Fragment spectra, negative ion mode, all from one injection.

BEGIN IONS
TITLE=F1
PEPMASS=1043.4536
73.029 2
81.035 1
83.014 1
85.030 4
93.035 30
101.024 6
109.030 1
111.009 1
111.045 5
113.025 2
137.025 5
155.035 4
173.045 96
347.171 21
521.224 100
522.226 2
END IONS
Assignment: Possibly a dimer of the ion at 521.224. By mass alone: 111.045 C6H7O2-, 101.024 C4H5O3-, 93.035 C6H5O-. Commonly read as 93.035 (phenolate), though other structures fit. No formula scored well. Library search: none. CE 27.5.

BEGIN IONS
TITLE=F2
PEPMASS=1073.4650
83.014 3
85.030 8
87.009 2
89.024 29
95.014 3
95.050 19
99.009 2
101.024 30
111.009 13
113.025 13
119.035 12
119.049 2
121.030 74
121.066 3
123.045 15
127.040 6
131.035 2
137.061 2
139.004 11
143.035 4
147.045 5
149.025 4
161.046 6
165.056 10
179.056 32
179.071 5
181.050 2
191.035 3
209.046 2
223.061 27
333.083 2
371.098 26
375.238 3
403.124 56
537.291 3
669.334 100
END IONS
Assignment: By mass alone: 161.046 C6H9O5-, 127.040 C6H7O3-, 123.045 C7H7O2-, 119.035 C4H7O4-, 113.025 C5H5O3-, 111.009 C5H3O3-, 101.024 C4H5O3-, 95.050 C6H7O-, 89.024 C3H5O3-, 85.030 C4H5O2-. Commonly read as 89.024 (lactate), though other structures fit. No formula scored well. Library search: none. CE 27.5.

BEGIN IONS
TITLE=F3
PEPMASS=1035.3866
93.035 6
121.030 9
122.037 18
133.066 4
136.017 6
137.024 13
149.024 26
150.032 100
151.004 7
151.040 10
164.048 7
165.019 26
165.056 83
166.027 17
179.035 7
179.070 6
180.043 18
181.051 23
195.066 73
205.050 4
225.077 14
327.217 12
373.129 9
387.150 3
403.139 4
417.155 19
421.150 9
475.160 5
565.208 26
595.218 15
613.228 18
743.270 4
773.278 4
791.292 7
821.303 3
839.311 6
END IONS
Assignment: Likely formula C52H62O19 ([M+HCOO]-, ion C53H63O21-). (p = 0.79). CE 27.5.
Fragment ions: m/z 93.035 C6H5O-; m/z 121.030 C7H5O2-; m/z 122.037 C7H6O2-•; m/z 133.066 C9H9O-; m/z 137.024 C7H5O3-; m/z 149.024 C8H5O3-; m/z 150.032 C8H6O3-•; m/z 151.040 C8H7O3-; m/z 165.019 C8H5O4-; m/z 165.056 C9H9O3-; m/z 166.027 C8H6O4-•; m/z 179.035 C9H7O4-; m/z 180.043 C9H8O4-•; m/z 181.051 C9H9O4-; m/z 195.066 C10H11O4-; m/z 205.050 C11H9O4-; m/z 225.077 C11H13O5-; m/z 327.217 C18H31O5-; m/z 373.129 C20H21O7-; m/z 417.155 C22H25O8-; m/z 595.218 C32H35O11-; m/z 791.292 C42H47O15-; m/z 839.311 C50H47O12-

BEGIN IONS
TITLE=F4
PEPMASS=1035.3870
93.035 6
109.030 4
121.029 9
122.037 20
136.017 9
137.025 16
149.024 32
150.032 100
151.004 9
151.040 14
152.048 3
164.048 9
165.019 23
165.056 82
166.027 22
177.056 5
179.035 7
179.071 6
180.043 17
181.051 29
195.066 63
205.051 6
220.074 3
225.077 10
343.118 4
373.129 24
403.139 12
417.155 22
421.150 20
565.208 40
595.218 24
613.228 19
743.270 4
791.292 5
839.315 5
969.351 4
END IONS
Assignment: Likely formula C52H62O19 ([M+HCOO]-, ion C53H63O21-). (p = 0.79). CE 27.5.
Fragment ions: m/z 93.035 C6H5O-; m/z 121.029 C7H5O2-; m/z 122.037 C7H6O2-•; m/z 137.025 C7H5O3-; m/z 149.024 C8H5O3-; m/z 150.032 C8H6O3-•; m/z 151.040 C8H7O3-; m/z 165.019 C8H5O4-; m/z 165.056 C9H9O3-; m/z 166.027 C8H6O4-•; m/z 177.056 C10H9O3-; m/z 179.035 C9H7O4-; m/z 179.071 C10H11O3-; m/z 180.043 C9H8O4-•; m/z 181.051 C9H9O4-; m/z 195.066 C10H11O4-; m/z 205.051 C11H9O4-; m/z 225.077 C11H13O5-; m/z 373.129 C20H21O7-; m/z 417.155 C22H25O8-; m/z 421.150 C21H25O9-; m/z 595.218 C32H35O11-; m/z 613.228 C32H37O12-; m/z 791.292 C42H47O15-; m/z 839.315 C43H51O17-

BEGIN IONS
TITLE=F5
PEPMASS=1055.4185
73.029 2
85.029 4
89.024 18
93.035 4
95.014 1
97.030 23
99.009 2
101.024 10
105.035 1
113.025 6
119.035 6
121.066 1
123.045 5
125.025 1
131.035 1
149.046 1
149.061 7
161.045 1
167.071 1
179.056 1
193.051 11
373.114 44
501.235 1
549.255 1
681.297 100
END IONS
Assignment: By mass alone: 119.035 C4H7O4-, 113.025 C5H5O3-, 101.024 C4H5O3-, 97.030 C5H5O2-, 89.024 C3H5O3-. Commonly read as 89.024 (lactate), though other structures fit. No formula scored well. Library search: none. CE 27.5.

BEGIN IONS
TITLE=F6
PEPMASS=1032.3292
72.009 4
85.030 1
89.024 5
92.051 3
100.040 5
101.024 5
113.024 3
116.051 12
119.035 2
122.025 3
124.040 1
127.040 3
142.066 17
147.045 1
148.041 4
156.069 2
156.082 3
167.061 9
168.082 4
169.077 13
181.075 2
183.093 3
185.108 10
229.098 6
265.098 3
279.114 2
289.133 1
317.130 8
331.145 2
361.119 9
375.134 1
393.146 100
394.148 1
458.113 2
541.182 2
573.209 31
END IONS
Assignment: By mass alone: 142.066 C10H8N-, 116.051 C8H6N-, 89.024 C3H5O3-. No formula scored well. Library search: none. CE 27.5.

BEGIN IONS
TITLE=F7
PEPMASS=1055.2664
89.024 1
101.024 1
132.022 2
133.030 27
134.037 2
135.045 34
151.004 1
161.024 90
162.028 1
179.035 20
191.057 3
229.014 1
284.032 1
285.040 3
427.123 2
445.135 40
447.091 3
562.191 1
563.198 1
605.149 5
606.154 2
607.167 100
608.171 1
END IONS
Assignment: Tentative composition C49H51O26-. (p = 0.63). CE 27.5.
Fragment ions: m/z 133.030 C8H5O2-; m/z 135.045 C8H7O2-; m/z 161.024 C9H5O3-; m/z 179.035 C9H7O4-; m/z 445.135 C19H25O12-; m/z 607.167 C28H31O15-

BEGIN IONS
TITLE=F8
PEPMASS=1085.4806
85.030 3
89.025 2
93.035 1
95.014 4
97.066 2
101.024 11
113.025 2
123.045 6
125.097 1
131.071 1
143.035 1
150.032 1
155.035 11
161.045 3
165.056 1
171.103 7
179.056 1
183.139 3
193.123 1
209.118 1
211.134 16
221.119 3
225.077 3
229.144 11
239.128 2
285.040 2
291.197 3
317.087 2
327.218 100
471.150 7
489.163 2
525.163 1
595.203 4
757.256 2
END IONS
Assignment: By mass alone: 171.103 C9H15O3-, 155.035 C7H7O4-, 123.045 C7H7O2-, 101.024 C4H5O3-. No formula scored well. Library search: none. CE 27.5.
